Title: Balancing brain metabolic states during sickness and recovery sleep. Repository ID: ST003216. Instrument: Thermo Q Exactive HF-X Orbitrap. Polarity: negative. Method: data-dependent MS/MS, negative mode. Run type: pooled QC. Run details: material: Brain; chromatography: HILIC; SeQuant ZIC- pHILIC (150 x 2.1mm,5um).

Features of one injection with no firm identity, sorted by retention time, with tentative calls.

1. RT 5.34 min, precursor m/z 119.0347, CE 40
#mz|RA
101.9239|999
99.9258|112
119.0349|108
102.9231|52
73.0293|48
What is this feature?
Reads as inorganic or metal-containing ion. The spectrum may be mixed.

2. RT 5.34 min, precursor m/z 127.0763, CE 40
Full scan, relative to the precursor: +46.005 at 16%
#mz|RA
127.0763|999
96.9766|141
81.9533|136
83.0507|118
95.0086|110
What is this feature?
C7H11O2-; most likely C7H12O2 as [M-H]-. No structure assigned.

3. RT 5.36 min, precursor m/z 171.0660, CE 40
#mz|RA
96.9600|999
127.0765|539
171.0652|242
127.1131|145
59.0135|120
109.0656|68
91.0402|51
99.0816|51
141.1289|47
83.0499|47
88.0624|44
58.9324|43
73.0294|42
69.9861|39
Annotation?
Composition C8H11O4-; not identified further. The spectrum may be mixed.

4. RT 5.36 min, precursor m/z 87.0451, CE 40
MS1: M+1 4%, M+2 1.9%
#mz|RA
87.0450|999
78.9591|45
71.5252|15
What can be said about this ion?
Composition C4H7O2-; not identified further. Another ion of the same compound would help confirm this.

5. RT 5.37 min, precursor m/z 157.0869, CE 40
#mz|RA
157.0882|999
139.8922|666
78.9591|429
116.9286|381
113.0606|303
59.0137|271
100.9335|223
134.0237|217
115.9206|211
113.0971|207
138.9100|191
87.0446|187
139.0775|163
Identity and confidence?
C8H13O3-; most likely C8H14O3 as [M-H]-. No structure assigned. The spectrum may be mixed.

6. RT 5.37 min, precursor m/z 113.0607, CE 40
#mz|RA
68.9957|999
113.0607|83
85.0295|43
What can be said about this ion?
C6H9O2-; most likely C6H10O2 as [M-H]-. No structure assigned. Some main peaks are unassigned, so the spectrum may be mixed. The spectrum may be mixed.

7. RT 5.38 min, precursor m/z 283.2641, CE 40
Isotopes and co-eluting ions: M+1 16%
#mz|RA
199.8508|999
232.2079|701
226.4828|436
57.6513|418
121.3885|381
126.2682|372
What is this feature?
Composition C18H35O2-; not identified further. This scan alone may not settle the call. Some main peaks are unassigned, so the spectrum may be mixed.

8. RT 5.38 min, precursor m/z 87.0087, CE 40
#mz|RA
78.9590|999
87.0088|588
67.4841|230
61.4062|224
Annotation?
Ion formula probably C3H3O3-. This scan alone may not settle the call. The spectrum may be mixed.

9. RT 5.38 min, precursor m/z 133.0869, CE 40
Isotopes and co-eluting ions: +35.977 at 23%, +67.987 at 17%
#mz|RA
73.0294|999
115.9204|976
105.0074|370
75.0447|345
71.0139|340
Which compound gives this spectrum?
C6H13O3-; most likely C6H14O3 as [M-H]-. No structure assigned.
Structure candidates for C6H14O3 [M-H]-, most likely first: 2-(2-Ethoxyethoxy)ethanol, CCOCCOCCO: 0.14; none of these: 0.86
Annotated peaks: m/z 75.0447 C3H7O2- loss of C3H6O; m/z 73.0294 C3H5O2- loss of C3H8O; m/z 71.0139 C3H3O2- loss of C3H10O

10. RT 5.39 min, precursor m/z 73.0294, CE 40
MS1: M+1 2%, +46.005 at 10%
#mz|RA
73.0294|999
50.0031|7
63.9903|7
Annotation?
Ion formula probably C3H5O2-. May be an in-source fragment.

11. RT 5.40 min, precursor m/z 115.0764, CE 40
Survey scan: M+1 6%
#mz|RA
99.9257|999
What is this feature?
Composition C6H11O2-; not identified further. Another ion of the same compound would help confirm this. Some main peaks are unassigned, so the spectrum may be mixed.

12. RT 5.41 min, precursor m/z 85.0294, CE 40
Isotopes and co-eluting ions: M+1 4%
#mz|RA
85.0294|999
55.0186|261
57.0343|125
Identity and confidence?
[M-H]- of C4H6O2; best candidate, uncertain: Methacrylic acid, C=C(C)C(=O)O.
Structure candidates for C4H6O2 [M-H]-, most likely first: Methacrylic acid, C=C(C)C(=O)O: 0.53; Crotonic acid, CC=CC(=O)O: 0.14; none of these: 0.33
Annotated peaks: m/z 85.0294 C4H5O2- (precursor); m/z 57.0343 C3H5O- loss of CO; m/z 55.0186 C3H3O- loss of CH2O

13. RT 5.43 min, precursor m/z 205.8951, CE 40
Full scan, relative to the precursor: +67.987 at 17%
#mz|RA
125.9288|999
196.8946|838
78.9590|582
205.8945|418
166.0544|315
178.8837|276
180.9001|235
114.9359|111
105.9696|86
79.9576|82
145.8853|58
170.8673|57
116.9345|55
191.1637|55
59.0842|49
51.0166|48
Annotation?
Reads as inorganic or metal-containing ion.

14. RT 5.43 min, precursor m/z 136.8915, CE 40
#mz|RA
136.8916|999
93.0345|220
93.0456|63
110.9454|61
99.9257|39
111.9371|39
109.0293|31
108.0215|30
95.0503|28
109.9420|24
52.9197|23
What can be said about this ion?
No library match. Formula: undetermined. The spectrum may be mixed.

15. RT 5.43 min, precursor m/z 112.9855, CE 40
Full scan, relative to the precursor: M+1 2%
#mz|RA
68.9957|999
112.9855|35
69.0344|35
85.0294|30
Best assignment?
Tentatively Trifluoroacetic acid, O=C(O)C(F)(F)F or a related isomer (C2HF3O2, [M-H]-). Class: Carboxylic acids and derivatives.
Structure candidates for C2HF3O2 [M-H]-, most likely first: Trifluoroacetic acid, O=C(O)C(F)(F)F: 0.49; none of these: 0.51
Annotated peaks: m/z 112.9855 C2F3O2- (precursor); m/z 68.9957 CF3- loss of CO2

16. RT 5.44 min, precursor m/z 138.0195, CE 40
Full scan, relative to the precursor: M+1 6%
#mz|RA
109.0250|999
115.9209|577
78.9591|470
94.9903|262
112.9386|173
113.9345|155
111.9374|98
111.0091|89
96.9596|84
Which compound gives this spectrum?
Ion formula probably C6H4NO3-. This spectrum alone may not be enough to confirm it. Some main peaks are unassigned, so the spectrum may be mixed.

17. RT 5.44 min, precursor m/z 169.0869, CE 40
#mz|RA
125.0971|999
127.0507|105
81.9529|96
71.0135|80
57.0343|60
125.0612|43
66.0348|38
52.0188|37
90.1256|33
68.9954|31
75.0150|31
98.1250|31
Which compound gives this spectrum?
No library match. Candidate ion formulas, none certain: C9H13O3- (score 0.82, explains 42%). Top candidate: [M-H]- of C9H14O3. Under C9H13O3-: fragments: 125.0971 C8H13O-, 125.0612 C7H9O2-, 71.0135 C3H3O2-, 57.0343 C3H5O-. Losses from the precursor: CO2 to 125.0971. The spectrum may be mixed.

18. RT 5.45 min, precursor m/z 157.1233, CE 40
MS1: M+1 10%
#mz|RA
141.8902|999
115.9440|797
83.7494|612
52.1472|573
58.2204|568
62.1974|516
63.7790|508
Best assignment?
Composition C9H17O2-; not identified further. This scan alone may not settle the call. Some main peaks are unassigned, so the spectrum may be mixed.

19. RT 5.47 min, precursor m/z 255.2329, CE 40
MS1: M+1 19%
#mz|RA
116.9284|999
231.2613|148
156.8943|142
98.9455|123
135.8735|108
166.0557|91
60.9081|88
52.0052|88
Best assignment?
C16H31O2-; most likely C16H32O2 as [M-H]-. No structure assigned. Some main peaks are unassigned, so the spectrum may be mixed.

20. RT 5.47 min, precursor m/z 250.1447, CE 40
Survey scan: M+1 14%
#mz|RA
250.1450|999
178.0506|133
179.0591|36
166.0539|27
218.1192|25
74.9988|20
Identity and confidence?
C14H20NO3-; most likely C14H21NO3 as [M-H]-. No structure assigned.
Annotated peaks: m/z 250.1450 C14H20NO3- (precursor); m/z 218.1192 C13H16NO2- loss of CH4O; m/z 179.0591 C9H9NO3-•; m/z 178.0506 C9H8NO3- loss of C5H12

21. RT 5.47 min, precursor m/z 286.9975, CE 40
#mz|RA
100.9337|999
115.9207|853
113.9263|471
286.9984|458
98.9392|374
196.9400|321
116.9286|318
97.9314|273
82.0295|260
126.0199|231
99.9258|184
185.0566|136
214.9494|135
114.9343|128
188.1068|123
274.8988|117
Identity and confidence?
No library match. Formula: undetermined.

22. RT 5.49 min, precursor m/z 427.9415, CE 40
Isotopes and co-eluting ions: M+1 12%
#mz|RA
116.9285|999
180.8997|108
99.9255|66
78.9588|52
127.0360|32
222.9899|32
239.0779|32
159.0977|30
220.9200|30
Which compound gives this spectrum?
Reads as inorganic or metal-containing ion.

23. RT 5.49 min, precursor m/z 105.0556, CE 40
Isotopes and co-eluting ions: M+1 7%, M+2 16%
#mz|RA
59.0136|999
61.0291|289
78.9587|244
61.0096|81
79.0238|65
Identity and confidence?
Tentatively Diethylene glycol, OCCOCCO or a related isomer (C4H10O3, [M-H]-). Class: Organooxygen compounds.
Structure candidates for C4H10O3 [M-H]-, most likely first: Diethylene glycol, OCCOCCO: 0.49; none of these: 0.51
Annotated peaks: m/z 61.0291 C2H5O2- loss of C2H4O; m/z 59.0136 C2H3O2- loss of C2H6O

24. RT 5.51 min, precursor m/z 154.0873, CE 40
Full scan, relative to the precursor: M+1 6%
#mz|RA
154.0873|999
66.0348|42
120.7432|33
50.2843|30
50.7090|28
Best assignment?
Composition C8H12NO2-; not identified further. This scan alone may not settle the call.

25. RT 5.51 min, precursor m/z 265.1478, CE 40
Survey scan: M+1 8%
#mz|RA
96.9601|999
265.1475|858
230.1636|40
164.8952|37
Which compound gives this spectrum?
Tentatively Dodecyl sulfate, CCCCCCCCCCCCOS(=O)(=O)O or a related isomer (C12H26O4S, [M-H]-). Class: Organic sulfuric acids and derivatives.
Structure candidates for C12H26O4S [M-H]-, most likely first: Dodecyl sulfate, CCCCCCCCCCCCOS(=O)(=O)O: 0.52; none of these: 0.48
Annotated peaks: m/z 265.1475 C12H25O4S- (precursor); m/z 96.9601 HO4S-
